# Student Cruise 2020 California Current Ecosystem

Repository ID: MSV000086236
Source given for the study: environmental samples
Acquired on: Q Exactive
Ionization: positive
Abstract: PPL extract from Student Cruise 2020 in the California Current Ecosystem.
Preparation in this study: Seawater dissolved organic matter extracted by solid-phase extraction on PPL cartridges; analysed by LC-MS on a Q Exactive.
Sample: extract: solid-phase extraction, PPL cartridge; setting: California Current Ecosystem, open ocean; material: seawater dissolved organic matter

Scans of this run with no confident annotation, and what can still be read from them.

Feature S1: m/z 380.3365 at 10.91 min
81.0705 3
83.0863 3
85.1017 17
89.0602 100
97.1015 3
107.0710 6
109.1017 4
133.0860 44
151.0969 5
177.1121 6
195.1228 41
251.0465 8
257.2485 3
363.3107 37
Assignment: [M+NH4]+ of C20H42O5; probably 3,6,9,12-Tetraoxatetracosan-1-ol, CCCCCCCCCCCCOCCOCCOCCOCCO or a near isomer. Class: Organooxygen compounds. (p = 0.82).
Structure candidates for C20H42O5 [M+NH4]+, most likely first: 3,6,9,12-Tetraoxatetracosan-1-ol, CCCCCCCCCCCCOCCOCCOCCOCCO: 0.82; 2-[2-[2-[2-(3-methylundecoxy)ethoxy]ethoxy]ethoxy]ethanol, CCCCCCCCC(C)CCOCCOCCOCCOCCO: 0.06; other: 0.12
Assigned peaks: 363.3107: C20H43O5+ loss of NH3; 195.1228: C8H19O5+; 151.0969: C6H15O4+; 109.1017: C8H13+; 107.0710: C4H11O3+; 85.1017: C6H13+

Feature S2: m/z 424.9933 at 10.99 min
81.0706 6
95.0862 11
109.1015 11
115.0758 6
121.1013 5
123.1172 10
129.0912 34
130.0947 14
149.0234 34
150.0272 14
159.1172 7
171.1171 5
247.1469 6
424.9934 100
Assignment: Small ions: 171.1171 C13H15+, 159.1172 C12H15+, 149.0234 C8H5O3+, 129.0912 C7H13O2+, 123.1172 C9H15+, 121.1013 C9H13+, 115.0758 C6H11O2+, 109.1015 C8H13+, 95.0862 C7H11+, 81.0706 C6H9+. Formula: undetermined. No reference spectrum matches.

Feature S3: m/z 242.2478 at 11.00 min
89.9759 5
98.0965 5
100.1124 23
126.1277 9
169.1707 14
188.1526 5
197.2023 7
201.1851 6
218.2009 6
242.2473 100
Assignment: Best ion formula, uncertain: C15H32NO+.

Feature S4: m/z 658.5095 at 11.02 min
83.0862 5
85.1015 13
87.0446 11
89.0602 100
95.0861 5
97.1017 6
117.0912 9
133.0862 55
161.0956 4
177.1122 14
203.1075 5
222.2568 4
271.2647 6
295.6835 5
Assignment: Tentatively C13-Alcohol-10-ethoxylate, CCCCCCCCCCCCCOCCOCCOCCOCCOCCOCCOCCOCCOCCOCCO or a related isomer (C33H68O11, [M+NH4]+). Class: Organooxygen compounds. (p = 0.52).
Structure candidates for C33H68O11 [M+NH4]+, most likely first: C13-Alcohol-10-ethoxylate, CCCCCCCCCCCCCOCCOCCOCCOCCOCCOCCOCCOCCOCCOCCO: 0.41; CC(C)CCCCCCCCCCOCCOCCOCCOCCOCCOCCOCCOCCOCCOCCO: 0.05; other: 0.54
Assigned peaks: 271.2647: C17H35O2+; 203.1075: C13H15O2+; 177.1122: C8H17O4+; 161.0956: C11H13O+; 133.0862: C6H13O3+; 117.0912: C6H13O2+; 97.1017: C7H13+; 95.0861: C7H11+; 89.0602: C4H9O2+; 87.0446: C4H7O2+; 85.1015: C6H13+; 83.0862: C6H11+

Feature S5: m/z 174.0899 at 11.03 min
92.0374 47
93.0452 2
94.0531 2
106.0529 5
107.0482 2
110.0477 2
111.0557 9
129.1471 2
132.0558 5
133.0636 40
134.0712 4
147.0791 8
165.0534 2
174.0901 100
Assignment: Losses from the precursor: HCN to 147.0791. Small ions: 134.0712 C7H8N3+, 132.0558 C7H6N3+. Formula: undetermined. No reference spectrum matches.

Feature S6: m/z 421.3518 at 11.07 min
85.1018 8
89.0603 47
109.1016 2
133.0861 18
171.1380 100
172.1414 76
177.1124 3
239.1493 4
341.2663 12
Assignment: C23H49O6+; most likely C23H48O6 as [M+H]+. No structure assigned. (p = 0.75).
Structure candidates for C23H48O6 [M+H]+, most likely first: 2-[2-[2-[2-(2-tridecoxyethoxy)ethoxy]ethoxy]ethoxy]ethanol, CCCCCCCCCCCCCOCCOCCOCCOCCOCCO: 0.26; other: 0.74
Assigned peaks: 171.1380: C10H19O2+; 85.1018: C6H13+

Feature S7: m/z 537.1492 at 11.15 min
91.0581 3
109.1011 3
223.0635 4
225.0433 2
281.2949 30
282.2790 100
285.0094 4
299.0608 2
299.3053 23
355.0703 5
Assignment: Reads as siloxane background ion. This scan alone may not settle the call. (p = 0.93)

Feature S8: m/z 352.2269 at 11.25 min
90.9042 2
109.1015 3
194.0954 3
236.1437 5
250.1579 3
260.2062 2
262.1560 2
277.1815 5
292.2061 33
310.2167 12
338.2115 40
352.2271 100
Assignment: C23H30NO2+; most likely C23H29NO2 as [M+H]+. No structure assigned. (p = 0.78).
Assigned peaks: 352.2271: precursor; 338.2115: C22H28NO2+ loss of CH2; 310.2167: C21H28NO+ loss of C2H2O; 292.2061: C21H26N+ loss of C2H4O2; 236.1437: C17H18N+; 109.1015: C8H13+
